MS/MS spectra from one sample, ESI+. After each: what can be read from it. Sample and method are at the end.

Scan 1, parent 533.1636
205.0473  5 C9H10NaO4+ | 250.0815  4 | 251.0886  5 C11H16NaO5+ | 287.0546  100 C15H11O6+ | 305.0626  3 | 533.1630  60 precursor
Likely formula C24H30O12 ([M+Na]+, ion C24H30NaO12+). A better scan would help confirm this. (p = 0.80). Eluted at 2.2 min.

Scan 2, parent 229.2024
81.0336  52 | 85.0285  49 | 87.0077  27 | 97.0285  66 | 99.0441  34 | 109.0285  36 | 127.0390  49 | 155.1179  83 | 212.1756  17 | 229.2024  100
Composition C11H25N4O+; not identified further. A better scan would help confirm this. Eluted at 2.2 min.

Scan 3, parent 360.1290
85.0285  84 C4H5O2+ | 87.0078  19 C3H3O3+ | 97.0285  56 C5H5O2+ | 99.0441  19 C5H7O2+ | 105.0183  43 C3H5O4+ | 109.0285  34 C6H5O2+ | 127.0390  100 C6H7O3+ | 145.0496  57 C6H9O4+ | 159.0289  35 C6H7O5+ | 231.0500  17 C9H11O7+ (C6H11NO2 lost)
[M+NH4]+ of C15H18O9; probably O=C(O)CC(=O)OCC1OC(Oc2ccccc2)C(O)C(O)C1O or a near isomer. (p = 0.72). Eluted at 2.2 min.
Ranked candidates for C15H18O9 [M+NH4]+: O=C(O)CC(=O)OCC1OC(Oc2ccccc2)C(O)C(O)C1O: 0.72; not listed: 0.28

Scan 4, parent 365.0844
119.0491  2 C8H7O+ | 120.0575  2 C8H8O+• | 167.0317  2 C6H8NaO4+ (C9H10O5 lost) | 227.0529  4 C8H12NaO6+ (C7H6O3 lost) | 265.0856  5 | 271.0422  8 C9H12NaO8+ (C6H6O lost) | 279.0835  4 C12H16NaO6+ (C3H2O3 lost) | 321.0942  14 C14H18NaO7+ (CO2 lost) | 322.0978  3 | 365.0846  100 precursor
Tentatively O=C(O)CC(=O)OCC1OC(Oc2ccccc2)C(O)C(O)C1O or a related isomer (C15H18O9, [M+Na]+). (p = 0.68). Eluted at 2.2 min.
Ranked candidates for C15H18O9 [M+Na]+: O=C(O)CC(=O)OCC1OC(Oc2ccccc2)C(O)C(O)C1O: 0.68; not listed: 0.32

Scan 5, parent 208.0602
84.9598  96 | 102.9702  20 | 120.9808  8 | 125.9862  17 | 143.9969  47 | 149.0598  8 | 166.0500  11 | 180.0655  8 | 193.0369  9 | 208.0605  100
Reads as calcium adduct ion (CaC4H14N3O4+). (p = 0.65). Eluted at 2.2 min.

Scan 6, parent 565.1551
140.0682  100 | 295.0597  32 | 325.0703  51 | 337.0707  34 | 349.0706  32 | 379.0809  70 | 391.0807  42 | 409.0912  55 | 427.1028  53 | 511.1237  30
Composition C26H29O14+; not identified further. Eluted at 2.3 min.

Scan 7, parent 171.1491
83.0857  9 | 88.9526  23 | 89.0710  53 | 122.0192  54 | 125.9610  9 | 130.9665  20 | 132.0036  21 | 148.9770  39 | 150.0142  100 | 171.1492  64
Ion formula probably C9H19N2O+. This ion alone may not settle the call. Much of the strong signal is not assigned to this ion. Eluted at 2.3 min.

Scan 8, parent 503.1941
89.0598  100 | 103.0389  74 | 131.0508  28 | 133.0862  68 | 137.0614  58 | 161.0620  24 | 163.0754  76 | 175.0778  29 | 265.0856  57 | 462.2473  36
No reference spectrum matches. No confident formula. By mass alone: 133.0862 C6H13O3+, 103.0389 C4H7O3+, 89.0598 C4H9O2+. Eluted at 2.3 min.

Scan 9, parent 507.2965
112.1121  8 C7H14N+ | 119.0492  11 C8H7O+ | 120.0576  7 C8H8O+• | 155.1179  17 C8H15N2O+ | 212.1758  6 C11H22N3O+ | 243.2179  10 C12H27N4O+ | 265.0856  36 C17H13O3+ | 266.0889  8 | 287.1022  16 C15H15N2O4+ | 507.2964  100 precursor
Ion formula probably C29H39N4O4+. This ion alone may not settle the call. (p = 0.69). Eluted at 2.3 min.

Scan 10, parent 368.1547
85.0286  100 C4H5O2+ | 91.0542  35 C7H7+ | 97.0285  72 C5H5O2+ | 105.0183  51 C3H5O4+ | 109.0285  45 C6H5O2+ | 127.0390  90 C6H7O3+ | 145.0495  53 C6H9O4+ | 221.0521  32 | 323.0801  34 | 341.0907  67
Ion formula probably C14H26NO10+. (p = 0.86). Eluted at 2.3 min.

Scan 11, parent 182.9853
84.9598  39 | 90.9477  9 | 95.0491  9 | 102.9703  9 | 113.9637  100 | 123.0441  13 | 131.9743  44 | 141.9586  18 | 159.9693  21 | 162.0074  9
Likely inorganic or metal-containing ion. (p = 0.80). Eluted at 2.3 min.

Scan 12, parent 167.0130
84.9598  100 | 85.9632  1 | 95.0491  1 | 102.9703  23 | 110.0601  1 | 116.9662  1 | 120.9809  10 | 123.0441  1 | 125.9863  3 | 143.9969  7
Likely inorganic or metal-containing ion. (p = 0.80). Eluted at 2.3 min.

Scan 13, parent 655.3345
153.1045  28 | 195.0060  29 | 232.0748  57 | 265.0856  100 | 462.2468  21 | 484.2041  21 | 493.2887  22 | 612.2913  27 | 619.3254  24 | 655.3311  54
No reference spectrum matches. No confident formula. Eluted at 2.3 min.

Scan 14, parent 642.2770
93.0345  10 C6H5O+ | 121.0651  16 C8H9O+ | 149.0598  41 C9H9O2+ | 153.0929  13 | 165.0565  8 | 177.0549  33 C10H9O3+ | 181.0860  31 C10H13O3+ | 193.0891  9 | 209.0810  100 C11H13O4+ | 210.0843  17
Likely formula C30H40O14 ([M+NH4]+, ion C30H44NO14+). (p = 0.87). Eluted at 2.3 min.

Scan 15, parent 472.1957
81.0344  14 C5H5O+ | 97.0296  16 | 109.0286  31 C6H5O2+ | 113.0233  58 C5H5O3+ | 127.0392  23 C6H7O3+ | 140.0697  19 C7H10NO2+ | 159.0675  17 C10H9NO+• | 216.1231  77 C10H18NO4+ | 239.0587  37 C14H9NO3+• | 472.1932  100 precursor
Ion formula probably C23H31NNaO8+. This ion alone may not settle the call. (p = 0.74). Eluted at 2.3 min.

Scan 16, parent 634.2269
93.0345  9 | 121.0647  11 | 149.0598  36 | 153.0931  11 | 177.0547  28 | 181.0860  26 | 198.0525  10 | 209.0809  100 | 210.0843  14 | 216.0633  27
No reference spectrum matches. No confident formula. By mass alone: 121.0647 C8H9O+. Eluted at 2.3 min.

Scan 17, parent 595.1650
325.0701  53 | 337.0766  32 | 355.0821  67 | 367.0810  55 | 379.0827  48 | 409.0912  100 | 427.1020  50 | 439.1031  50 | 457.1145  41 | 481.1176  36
Composition C27H31O15+; not identified further. Eluted at 2.3 min.

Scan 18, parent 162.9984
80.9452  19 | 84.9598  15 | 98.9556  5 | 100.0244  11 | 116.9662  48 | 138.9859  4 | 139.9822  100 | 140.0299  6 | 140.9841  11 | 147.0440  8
Likely inorganic or metal-containing ion. (p = 0.80). Eluted at 2.3 min.

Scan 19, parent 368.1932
85.0285  29 C4H5O2+ | 97.0285  18 C5H5O2+ | 105.0184  14 C3H5O4+ | 109.0284  14 C6H5O2+ | 125.0961  20 C8H13O+ | 127.0390  28 C6H7O3+ | 145.0497  14 C6H9O4+ | 152.0707  17 C8H10NO2+ | 171.1017  17 C9H15O3+ (C6H15NO6 lost) | 189.1122  100 C9H17O4+ (C6H13NO5 lost)
Likely formula C15H26O9 ([M+NH4]+, ion C15H30NO9+). (p = 0.80). Eluted at 2.3 min.

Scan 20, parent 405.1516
85.0286  37 C4H5O2+ | 105.0193  17 C3H5O4+ | 127.0389  29 C6H7O3+ | 152.0704  48 C8H10NO2+ | 166.0497  21 C8H8NO3+ | 182.0813  85 C9H12NO3+ | 189.0419  16 C10H7NO3+• | 206.0813  20 C11H12NO3+ (C5H13NO7 lost) | 248.0919  100 C13H14NO4+ (C3H11NO6 lost) | 249.0958  22
Likely formula C16H21NO10 ([M+NH4]+, ion C16H25N2O10+). (p = 0.80). Eluted at 2.3 min.

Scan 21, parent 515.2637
85.0292  3 C4H5O2+ | 109.0295  5 | 127.0396  5 C6H7O3+ | 140.0700  14 C7H10NO2+ | 167.0724  5 C12H9N+• | 180.9805  5 | 181.0872  5 C11H12NNa+• | 211.0999  12 C14H13NO+• | 232.0744  3 | 515.2640  100 precursor
Tentatively O=C1C2c3cc(ccc3OC2c2ccc(O)cc2)C2CC(O)=NCCCN1CCCCNCCCN2 or a related isomer (C28H36N4O4, [M+Na]+). Class: 2-arylbenzofuran flavonoids. This ion alone may not settle the call. (p = 0.51). Eluted at 2.3 min.

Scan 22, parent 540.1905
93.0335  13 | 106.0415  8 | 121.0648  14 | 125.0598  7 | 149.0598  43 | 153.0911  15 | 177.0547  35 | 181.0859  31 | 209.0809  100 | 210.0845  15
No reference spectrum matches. No confident formula. By mass alone: 153.0911 C9H13O2+, 125.0598 C7H9O2+, 121.0648 C8H9O+, 93.0335 C6H5O+. Eluted at 2.3 min.

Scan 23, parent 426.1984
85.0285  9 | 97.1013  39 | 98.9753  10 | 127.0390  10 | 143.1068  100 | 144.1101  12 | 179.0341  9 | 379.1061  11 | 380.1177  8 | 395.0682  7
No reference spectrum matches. No confident formula. By mass alone: 143.1068 C8H15O2+, 127.0390 C6H7O3+, 97.1013 C7H13+, 85.0285 C4H5O2+. Eluted at 2.3 min.

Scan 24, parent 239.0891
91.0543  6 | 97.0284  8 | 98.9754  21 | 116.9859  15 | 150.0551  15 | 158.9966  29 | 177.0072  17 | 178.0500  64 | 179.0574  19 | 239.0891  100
Composition C10H16NaO5+; not identified further. This ion alone may not settle the call. Much of the strong signal is not assigned to this ion. Eluted at 2.3 min.

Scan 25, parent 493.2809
98.0965  9 C6H12N+ | 119.0493  9 C8H7O+ | 120.0573  7 C8H8O+• | 155.1179  23 C8H15N2O+ | 229.2023  11 C11H25N4O+ | 251.0700  16 C16H11O3+ | 265.0856  32 C17H13O3+ | 266.0885  7 | 464.2542  7 C27H34N3O4+ (CH3N lost) | 493.2809  100 precursor
Tentatively O=C1CC2NCCCNCCCCN(CCCN1)C(=O)C1c3c(cccc32)OC1c1ccc(O)cc1 or a related isomer (C28H36N4O4, [M+H]+). (p = 0.51). Eluted at 2.3 min.
Ranked candidates for C28H36N4O4 [M+H]+: O=C1C2c3cc(ccc3OC2c2ccc(O)cc2)C2CC(O)=NCCCN1CCCCNCCCN2: 0.27; O=C1CC2NCCCNCCCCN(CCCN1)C(=O)C=Cc1ccc(O)c(c1)Oc1ccc2cc1: 0.15; O=C1CC2NCCCNCCCCN(CCCN1)C(=O)C1c3c(cccc32)OC1c1ccc(O)cc1: 0.14; not listed: 0.44

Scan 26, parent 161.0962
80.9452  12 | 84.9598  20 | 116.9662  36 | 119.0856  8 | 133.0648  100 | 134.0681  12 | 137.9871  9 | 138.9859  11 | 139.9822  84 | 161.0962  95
Likely formula C11H12O ([M+H]+, ion C11H13O+). Eluted at 2.3 min.

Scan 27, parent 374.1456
85.0285  29 C4H5O2+ | 91.0542  47 C7H7+ | 97.0285  11 C5H5O2+ | 105.0184  19 C3H5O4+ | 109.0285  11 C6H5O2+ | 127.0390  28 C6H7O3+ | 145.0496  14 C6H9O4+ | 159.1169  44 C12H15+ | 177.1275  100 C12H17O+ (C4H7NO8 lost) | 178.1309  15
Tentatively O=C(O)CC(=O)OCC1OC(OCc2ccccc2)C(O)C(O)C1O or a related isomer (C16H20O9, [M+NH4]+). (p = 0.63). Eluted at 2.4 min.
Ranked candidates for C16H20O9 [M+NH4]+: O=C(O)CC(=O)OCC1OC(OCc2ccccc2)C(O)C(O)C1O: 0.63; not listed: 0.37

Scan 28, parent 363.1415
85.0286  3 C4H5O2+ | 98.9759  1 | 110.0611  1 | 138.0552  3 | 149.0248  1 | 167.1076  1 C10H15O2+ (C7H9NaO5 lost) | 203.0525  20 C6H12NaO6+ (C11H12O lost) | 204.0584  1 | 219.0212  2 | 363.1415  100 precursor
Ion formula probably C17H24NaO7+. (p = 0.51). Eluted at 2.4 min.

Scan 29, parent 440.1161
96.0182  31 | 97.0261  34 C3H6NaO2+ | 113.0209  42 C3H6NaO3+ | 127.0366  35 C4H8NaO3+ | 141.0522  34 C5H10NaO3+ | 157.0473  38 C5H10NaO4+ | 169.0472  59 C6H10NaO4+ | 185.0421  47 C6H10NaO5+ | 246.0372  63 C10H9NNaO5+ (C7H14O6 lost) | 409.0980  100 C16H20NNaO10+•
Likely formula C17H23NO11 ([M+Na]+, ion C17H23NNaO11+). (p = 0.78). Eluted at 2.4 min.
Ranked candidates for C17H23NO11 [M+Na]+: HDM2BOA-glucoside, COc1ccc2c(c1OC)OC(OC1OC(CO)C(O)C(O)C1O)C(=O)N2OC: 0.44; not listed: 0.56

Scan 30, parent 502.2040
217.0505  3 C12H9O4+ | 219.0177  4 | 232.0706  64 C11H13NaO4+• | 233.0766  21 | 237.0281  6 | 248.0889  5 C11H15NNaO4+ | 262.1049  14 C12H17NNaO4+ | 292.1153  19 C13H19NNaO5+ | 293.1192  4 | 502.2046  100 precursor
Likely formula C24H33NO9 ([M+Na]+, ion C24H33NNaO9+). A better scan would help confirm this. (p = 0.73). Eluted at 2.4 min.
Ranked candidates for C24H33NO9 [M+Na]+: COc1cc(C(NCCO)C(CO)Oc2c(OC)cc(C=CCO)cc2OC)cc(OC)c1O (in silico): 0.14; not listed: 0.86

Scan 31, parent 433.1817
153.0545  6 C8H9O3+ | 166.0500  100 C8H8NO3+ | 167.0535  10 | 181.0370  10 C8H7NO4+• | 194.0448  19 C9H8NO4+ | 195.0522  8 | 196.0605  65 C9H10NO4+ | 224.0555  14 C10H10NO5+ | 225.0633  5 | 226.0713  6 C10H12NO5+
Likely formula C18H25NO10 ([M+NH4]+, ion C18H29N2O10+). (p = 0.81). Eluted at 2.4 min.

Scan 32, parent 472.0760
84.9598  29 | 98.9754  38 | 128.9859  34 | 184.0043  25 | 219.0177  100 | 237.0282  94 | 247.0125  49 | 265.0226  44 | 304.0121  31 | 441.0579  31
Likely metal adduct ion. (p = 0.78). Eluted at 2.4 min.

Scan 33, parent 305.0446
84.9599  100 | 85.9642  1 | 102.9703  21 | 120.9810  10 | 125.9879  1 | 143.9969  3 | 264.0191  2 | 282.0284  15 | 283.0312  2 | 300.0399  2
Likely inorganic or metal-containing ion. (p = 0.80). Eluted at 2.4 min.

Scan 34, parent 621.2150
113.0211  2 | 140.0683  9 | 141.0720  2 | 185.0424  4 | 232.0707  14 C11H13NaO4+• | 233.0772  6 | 287.0547  100 C15H11O6+ | 288.0580  20 | 411.1259  2 | 621.2153  47 precursor
Likely formula C28H38O14 ([M+Na]+, ion C28H38NaO14+). (p = 1.00). Eluted at 2.4 min.
Ranked candidates for C28H38O14 [M+Na]+: COc1cc(C(O)C(COC2OC(CO)C(O)C(O)C2O)Oc2c(OC)cc(CC=CO)cc2OC)cc(OC)c1O: 0.10; COc1cc(C(OC2OC(CO)C(O)C(O)C2O)C(CO)Oc2c(OC)cc(C=CCO)cc2OC)cc(OC)c1O: 0.09; COc1cc(C=CCO)cc(OC)c1OC(CO)C(O)c1cc(OC)c(OC2OC(CO)C(O)C(O)C2O)c(OC)c1: 0.04; not listed: 0.77

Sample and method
Organism: Zea mays
Mass spectrometer: Q-Exactive
Preparation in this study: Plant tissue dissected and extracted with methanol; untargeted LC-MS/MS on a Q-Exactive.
Treatment: untreated control
Extract: methanol
Material: corn plant tissue
Dataset: Corn-Bacillus Interaction V
